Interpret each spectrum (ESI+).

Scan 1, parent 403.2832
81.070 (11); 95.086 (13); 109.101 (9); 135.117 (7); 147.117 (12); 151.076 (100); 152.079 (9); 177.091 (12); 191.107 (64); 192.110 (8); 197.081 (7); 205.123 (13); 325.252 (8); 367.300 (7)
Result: Likely formula C25H38O4 ([M+H]+, ion C25H39O4+). Class: Prenol lipids. It comes off at 5.3 min.
Peak assignments: 81.070 C6H9+; 95.086 C7H11+; 109.101 C8H13+; 135.117 C10H15+; 147.117 C11H15+; 151.076 C9H11O2+; 177.091 C11H13O2+; 191.107 C12H15O2+; 197.081 C10H13O4+; 205.123 C13H17O2+ (loss of C12H22O2); 325.252 C23H33O+ (loss of C2H6O3)

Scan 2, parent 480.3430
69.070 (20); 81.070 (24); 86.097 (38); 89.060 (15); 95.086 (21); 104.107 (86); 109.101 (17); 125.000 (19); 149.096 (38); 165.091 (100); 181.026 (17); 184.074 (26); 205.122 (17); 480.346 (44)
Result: Likely formula C24H50NO6P ([M+H]+, ion C24H51NO6P+). A better scan would help confirm this. It comes off at 5.3 min.
Peak assignments: 69.070 C5H9+; 81.070 C6H9+; 86.097 C5H12N+; 95.086 C7H11+; 104.107 C5H14NO+; 109.101 C8H13+; 125.000 C2H6O4P+; 149.096 C10H13O+; 165.091 C10H13O2+; 181.026 C5H10O5P+; 184.074 C5H15NO4P+; 205.122 C13H17O2+; 480.346 C24H51NO6P+ (precursor)

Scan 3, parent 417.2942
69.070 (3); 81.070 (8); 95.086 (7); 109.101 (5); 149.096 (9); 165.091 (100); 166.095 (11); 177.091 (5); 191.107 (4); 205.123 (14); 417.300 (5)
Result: Likely formula C21H40N2O6 ([M+H]+, ion C21H41N2O6+). A better scan would help confirm this. It comes off at 5.3 min.
Possible structures for C21H40N2O6 [M+H]+ (probability): CCCCCCCCCCCCCC(O)CC(=O)NCC(=O)NC(CO)C(=O)O (in silico) (0.08); CC(C)CCCCCCCCCCC(O)CC(=O)NCC(=O)NC(CO)C(=O)O (in silico) (0.03); something else (0.89)
Peak assignments: 81.070 C6H9+; 95.086 C7H11+; 109.101 C8H13+; 149.096 C10H13O+; 165.091 C10H13O2+; 177.091 C11H13O2+; 205.123 C13H17O2+; 417.300 C21H41N2O6+ (precursor)

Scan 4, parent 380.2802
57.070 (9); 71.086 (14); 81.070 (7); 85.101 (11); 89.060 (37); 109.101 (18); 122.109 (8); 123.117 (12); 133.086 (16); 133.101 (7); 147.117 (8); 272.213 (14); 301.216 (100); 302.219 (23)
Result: Likely formula C22H34O4 ([M+NH4]+, ion C22H38NO4+). It comes off at 5.2 min.
Possible structures for C22H34O4 [M+NH4]+ (probability): CC12CCC3C(CCC4C(C)(C(=O)OCCO)CCCC34C)(CC1=O)C2 (0.15); CC(=O)OC1CC23CCC4C(C)(C(=O)O)CCCC4(C)C2CCC1(C)C3 (0.07); Dimethyl ent-16alpha-kaurane-17,19-dioate, COC(=O)C1CC23CCC4C(C)(C(=O)OC)CCCC4(C)C2CCC1C3 (0.04); something else (0.74)
Peak assignments: 57.070 C4H9+; 71.086 C5H11+; 81.070 C6H9+; 85.101 C6H13+; 109.101 C8H13+; 123.117 C9H15+; 133.101 C10H13+; 147.117 C11H15+; 272.213 C19H28O+•; 301.216 C20H29O2+ (loss of C2H9NO2)

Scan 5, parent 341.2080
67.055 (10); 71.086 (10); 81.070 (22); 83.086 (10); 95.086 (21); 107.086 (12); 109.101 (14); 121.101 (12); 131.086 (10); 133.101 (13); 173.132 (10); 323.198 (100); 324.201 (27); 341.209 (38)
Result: Likely formula C20H30O3 ([M+Na]+, ion C20H30NaO3+). A better scan would help confirm this. It comes off at 5.2 min.
Possible structures for C20H30O3 [M+Na]+ (probability): 12-Hydroxyabietic acid, CC(C)C1=CC2=CCC3C(C)(C(=O)O)CCCC3(C)C2CC1O (0.05); (Ent-7alpha)-7-Hydroxy-8(14),15-pimaradien-19-oic acid, C=CC1(C)C=C2C(O)CC3C(C)(C(=O)O)CCCC3(C)C2CC1 (0.05); something else (0.90)
Peak assignments: 67.055 C5H7+; 71.086 C5H11+; 81.070 C6H9+; 83.086 C6H11+; 95.086 C7H11+; 107.086 C8H11+; 109.101 C8H13+; 131.086 C10H11+; 133.101 C10H13+; 173.132 C13H17+ (loss of C7H13NaO3); 323.198 C20H28NaO2+ (loss of H2O); 341.209 C20H30NaO3+ (precursor)

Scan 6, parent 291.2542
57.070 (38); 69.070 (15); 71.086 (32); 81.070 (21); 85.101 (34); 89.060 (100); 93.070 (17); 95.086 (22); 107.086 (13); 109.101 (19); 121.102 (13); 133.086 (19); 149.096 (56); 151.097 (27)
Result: Tentatively 2-[2-(2-decoxyethoxy)ethoxy]ethanol, CCCCCCCCCCOCCOCCOCCO or a related isomer (C16H34O4, [M+H]+). Class: Organooxygen compounds. It comes off at 5.2 min.
Possible structures for C16H34O4 [M+H]+ (probability): 2-[2-(2-decoxyethoxy)ethoxy]ethanol, CCCCCCCCCCOCCOCCOCCO (0.57); something else (0.43)
Peak assignments: 57.070 C4H9+; 69.070 C5H9+; 71.086 C5H11+; 81.070 C6H9+; 85.101 C6H13+; 93.070 C7H9+ (loss of C9H26O4); 95.086 C7H11+ (loss of C9H24O4); 107.086 C8H11+ (loss of C8H24O4); 109.101 C8H13+ (loss of C8H22O4); 151.097 C6H15O4+ (loss of C10H20)

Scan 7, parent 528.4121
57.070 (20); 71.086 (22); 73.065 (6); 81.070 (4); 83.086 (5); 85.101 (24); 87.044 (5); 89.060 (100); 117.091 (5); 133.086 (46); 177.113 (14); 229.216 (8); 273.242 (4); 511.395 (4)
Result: Tentatively CCCCCCCCCCOCCOCCOCCOCCOCCOCCOCCOCCO or a related isomer (C26H54O9, [M+NH4]+). Class: Organooxygen compounds. It comes off at 5.2 min.
Possible structures for C26H54O9 [M+NH4]+ (probability): CCCCCCCCCCOCCOCCOCCOCCOCCOCCOCCOCCO (0.70); something else (0.30)
Peak assignments: 57.070 C4H9+; 71.086 C5H11+; 73.065 C4H9O+; 83.086 C6H11+; 85.101 C6H13+; 87.044 C4H7O2+; 89.060 C4H9O2+; 117.091 C6H13O2+; 133.086 C6H13O3+; 177.113 C8H17O4+; 229.216 C14H29O2+; 273.242 C16H33O3+

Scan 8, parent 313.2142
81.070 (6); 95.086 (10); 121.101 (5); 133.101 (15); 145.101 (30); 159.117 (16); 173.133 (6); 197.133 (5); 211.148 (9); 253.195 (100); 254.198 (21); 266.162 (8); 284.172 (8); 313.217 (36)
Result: Fragments with one fitting formula: 173.133 C13H17+, 159.117 C12H15+, 145.101 C11H13+, 133.101 C10H13+, 95.086 C7H11+, 81.070 C6H9+. It comes off at 5.2 min.

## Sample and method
Sample origin: Rattus norvegicus
MS platform: Q Exactive
Sample: material: feces
Data set: ONR RatStudy
